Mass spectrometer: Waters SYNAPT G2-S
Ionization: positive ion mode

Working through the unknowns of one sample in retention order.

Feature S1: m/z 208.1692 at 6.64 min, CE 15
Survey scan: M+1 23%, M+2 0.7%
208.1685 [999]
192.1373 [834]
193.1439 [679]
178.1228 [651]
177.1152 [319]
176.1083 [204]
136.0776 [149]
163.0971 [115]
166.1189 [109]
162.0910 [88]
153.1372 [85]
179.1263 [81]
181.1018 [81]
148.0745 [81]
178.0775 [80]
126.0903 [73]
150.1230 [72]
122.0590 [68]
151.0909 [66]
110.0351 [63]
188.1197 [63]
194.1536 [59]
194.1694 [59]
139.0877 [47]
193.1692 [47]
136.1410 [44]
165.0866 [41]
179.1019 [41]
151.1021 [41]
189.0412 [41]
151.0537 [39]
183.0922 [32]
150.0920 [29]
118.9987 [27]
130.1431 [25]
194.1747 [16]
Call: Tentative composition C13H22NO+. A better scan would help confirm this.

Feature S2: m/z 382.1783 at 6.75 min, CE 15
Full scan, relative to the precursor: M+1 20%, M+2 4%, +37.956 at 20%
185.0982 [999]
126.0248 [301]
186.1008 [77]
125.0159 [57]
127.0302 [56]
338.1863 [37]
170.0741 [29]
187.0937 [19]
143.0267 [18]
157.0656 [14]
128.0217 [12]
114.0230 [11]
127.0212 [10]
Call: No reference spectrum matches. Ranked ion formulas (unconfirmed): C18H28N3O4S+ 0.42.

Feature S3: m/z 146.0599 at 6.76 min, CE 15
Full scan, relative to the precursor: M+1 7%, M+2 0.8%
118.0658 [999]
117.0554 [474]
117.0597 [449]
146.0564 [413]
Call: Ion formula C9H8NO+; adduct and structure open. A better scan would help confirm this.
Peak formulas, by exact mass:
  118.0658 C8H8N+

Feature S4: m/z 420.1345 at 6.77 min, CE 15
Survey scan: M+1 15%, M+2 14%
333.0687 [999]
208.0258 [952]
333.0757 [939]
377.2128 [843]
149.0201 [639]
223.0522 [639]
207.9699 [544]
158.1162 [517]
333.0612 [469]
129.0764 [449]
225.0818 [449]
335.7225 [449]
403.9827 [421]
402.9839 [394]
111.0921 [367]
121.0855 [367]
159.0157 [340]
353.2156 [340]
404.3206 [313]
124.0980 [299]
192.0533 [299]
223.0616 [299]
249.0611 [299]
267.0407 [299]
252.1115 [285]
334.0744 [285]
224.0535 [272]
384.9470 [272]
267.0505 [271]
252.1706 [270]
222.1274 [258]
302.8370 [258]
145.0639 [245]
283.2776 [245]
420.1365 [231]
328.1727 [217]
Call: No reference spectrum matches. No formula scored well. By mass alone: 121.0855 C5H13O3+, 111.0921 C6H11N2+.

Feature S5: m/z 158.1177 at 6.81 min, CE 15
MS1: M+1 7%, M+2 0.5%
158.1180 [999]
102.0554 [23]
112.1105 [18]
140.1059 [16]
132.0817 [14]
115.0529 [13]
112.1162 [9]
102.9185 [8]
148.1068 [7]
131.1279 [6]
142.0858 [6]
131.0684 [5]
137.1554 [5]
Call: Ion formula C8H16NO2+; adduct and structure open. A better scan would help confirm this.

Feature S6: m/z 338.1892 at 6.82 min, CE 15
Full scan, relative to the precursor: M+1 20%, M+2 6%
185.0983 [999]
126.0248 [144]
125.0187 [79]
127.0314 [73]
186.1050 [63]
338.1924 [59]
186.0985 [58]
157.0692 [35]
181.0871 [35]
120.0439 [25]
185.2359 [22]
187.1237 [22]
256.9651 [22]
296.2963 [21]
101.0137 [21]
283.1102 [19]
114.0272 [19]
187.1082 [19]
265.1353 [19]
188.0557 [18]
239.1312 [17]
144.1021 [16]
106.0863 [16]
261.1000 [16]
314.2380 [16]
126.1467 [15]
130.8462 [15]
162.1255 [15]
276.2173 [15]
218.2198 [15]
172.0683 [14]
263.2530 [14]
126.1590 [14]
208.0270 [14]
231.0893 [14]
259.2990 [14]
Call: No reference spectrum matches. Ranked ion formulas (unconfirmed): C17H28N3O2S+ 0.16.

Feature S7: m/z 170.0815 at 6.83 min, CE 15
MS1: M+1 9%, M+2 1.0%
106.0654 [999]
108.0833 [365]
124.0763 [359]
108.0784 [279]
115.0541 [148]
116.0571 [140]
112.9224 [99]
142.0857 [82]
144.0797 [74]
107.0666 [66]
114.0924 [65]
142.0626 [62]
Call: Tentative composition C8H12NO3+.
Peak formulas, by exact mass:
  106.0654 C7H8N+
  114.0924 C6H12NO+
  124.0763 C7H10NO+
  142.0857 C7H12NO2+

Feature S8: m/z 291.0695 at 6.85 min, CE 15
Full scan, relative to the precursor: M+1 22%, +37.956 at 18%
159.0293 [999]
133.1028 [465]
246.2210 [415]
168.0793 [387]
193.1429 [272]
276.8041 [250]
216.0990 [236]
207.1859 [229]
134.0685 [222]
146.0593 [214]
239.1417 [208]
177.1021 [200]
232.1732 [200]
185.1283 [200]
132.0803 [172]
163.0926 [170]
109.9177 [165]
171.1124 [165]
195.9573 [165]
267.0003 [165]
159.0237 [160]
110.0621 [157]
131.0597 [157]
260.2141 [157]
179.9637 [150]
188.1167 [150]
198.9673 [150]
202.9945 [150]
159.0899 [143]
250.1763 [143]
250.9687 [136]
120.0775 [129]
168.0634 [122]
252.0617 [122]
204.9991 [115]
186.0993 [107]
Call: Ion formula C10H12N4NaO5+; adduct and structure open. A better scan would help confirm this. Much of the strong signal is not assigned to this ion.

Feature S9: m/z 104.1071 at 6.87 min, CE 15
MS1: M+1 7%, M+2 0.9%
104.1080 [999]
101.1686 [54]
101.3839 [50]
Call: Tentative composition C5H14NO+. Possibly formed in the source.

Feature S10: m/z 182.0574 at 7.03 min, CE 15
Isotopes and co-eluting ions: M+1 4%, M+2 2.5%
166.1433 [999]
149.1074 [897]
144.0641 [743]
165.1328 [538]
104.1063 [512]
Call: Tentative composition C5H13NO4P+. Much of the strong signal is not assigned to this ion.

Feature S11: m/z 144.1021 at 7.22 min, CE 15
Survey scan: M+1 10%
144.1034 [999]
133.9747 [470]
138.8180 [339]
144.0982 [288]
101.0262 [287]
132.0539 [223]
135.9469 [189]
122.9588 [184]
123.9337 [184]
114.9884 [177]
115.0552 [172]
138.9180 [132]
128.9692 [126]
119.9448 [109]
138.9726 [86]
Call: Tentative composition C7H14NO2+. A better scan would help confirm this. Much of the strong signal is not assigned to this ion.

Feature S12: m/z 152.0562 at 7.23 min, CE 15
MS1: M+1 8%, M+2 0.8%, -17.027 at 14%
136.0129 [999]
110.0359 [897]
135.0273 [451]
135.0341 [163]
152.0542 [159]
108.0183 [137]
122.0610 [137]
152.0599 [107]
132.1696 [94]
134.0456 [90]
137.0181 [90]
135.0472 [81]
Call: Ion formula C5H6N5O+; adduct and structure open. A better scan would help confirm this.

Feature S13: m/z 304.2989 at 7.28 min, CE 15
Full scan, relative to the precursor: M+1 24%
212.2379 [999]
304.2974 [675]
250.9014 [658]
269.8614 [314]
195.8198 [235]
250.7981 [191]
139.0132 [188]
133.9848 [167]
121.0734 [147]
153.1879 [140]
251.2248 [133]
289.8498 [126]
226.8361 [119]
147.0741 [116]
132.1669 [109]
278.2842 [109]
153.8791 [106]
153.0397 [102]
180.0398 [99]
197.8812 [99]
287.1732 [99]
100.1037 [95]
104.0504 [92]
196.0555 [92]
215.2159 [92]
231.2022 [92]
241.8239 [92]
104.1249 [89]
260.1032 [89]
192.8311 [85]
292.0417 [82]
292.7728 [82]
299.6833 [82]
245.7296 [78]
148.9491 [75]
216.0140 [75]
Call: Tentatively Benzododecinium, CCCCCCCCCCCC[N+](C)(C)Cc1ccccc1 or a related isomer (C21H38N, [M]+). Much of the strong signal is not assigned to this ion.

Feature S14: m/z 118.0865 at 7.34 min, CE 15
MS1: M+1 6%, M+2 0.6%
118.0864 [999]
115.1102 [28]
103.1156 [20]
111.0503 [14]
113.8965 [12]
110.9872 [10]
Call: Tentative composition C5H12NO2+.

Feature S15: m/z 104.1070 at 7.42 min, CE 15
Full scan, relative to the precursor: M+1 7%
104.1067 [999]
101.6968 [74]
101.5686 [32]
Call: Tentative composition C5H14NO+. Possibly formed in the source.
